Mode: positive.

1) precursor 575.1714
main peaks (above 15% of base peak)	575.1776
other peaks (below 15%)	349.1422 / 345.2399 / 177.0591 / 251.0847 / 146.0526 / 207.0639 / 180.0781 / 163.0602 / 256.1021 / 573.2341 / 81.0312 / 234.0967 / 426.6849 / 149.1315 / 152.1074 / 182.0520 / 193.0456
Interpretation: Ion formula probably C26H32NaO13+. This scan alone may not settle the call. Retention 125 s.

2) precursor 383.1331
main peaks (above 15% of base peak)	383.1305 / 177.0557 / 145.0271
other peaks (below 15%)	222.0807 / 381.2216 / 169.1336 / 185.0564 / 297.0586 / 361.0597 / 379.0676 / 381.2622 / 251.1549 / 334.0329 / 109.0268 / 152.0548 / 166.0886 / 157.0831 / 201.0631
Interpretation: Ion formula probably C16H24NaO9+. Another ion of the same compound would help confirm this. Retention 87 s.

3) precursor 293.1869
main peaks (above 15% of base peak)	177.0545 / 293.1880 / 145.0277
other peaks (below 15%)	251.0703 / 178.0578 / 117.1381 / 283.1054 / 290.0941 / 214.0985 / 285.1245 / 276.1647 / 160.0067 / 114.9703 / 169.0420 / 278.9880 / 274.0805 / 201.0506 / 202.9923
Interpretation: Likely formula C16H24N2O3 ([M+H]+, ion C16H25N2O3+). Likely class: Cinnamic acids and derivatives. This scan alone may not settle the call. Retention 117 s.
Chance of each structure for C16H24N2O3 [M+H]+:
- 0.12 COc1cc(C=CC(=O)NCCCCCCN)ccc1O (in silico)
- 0.04 CNCCCCCNC(=O)C=Cc1ccc(O)c(OC)c1 (in silico)
- 0.84 other
Peak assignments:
- 293.1880 = C16H25N2O3+ precursor
- 177.0545 = C10H9O3+
- 145.0277 = C9H5O2+
- 117.1381 = C6H17N2+

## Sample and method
Source: Citrus sinensis
MS platform: maXis 4G
Preparation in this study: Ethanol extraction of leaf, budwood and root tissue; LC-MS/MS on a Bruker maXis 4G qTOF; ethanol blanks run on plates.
This injection: disease rating: 1; extract: ethanol; strain: Hamlin scion; material: Budwood; genotype: rootstock Swingle; setting: orchard grove
Dataset: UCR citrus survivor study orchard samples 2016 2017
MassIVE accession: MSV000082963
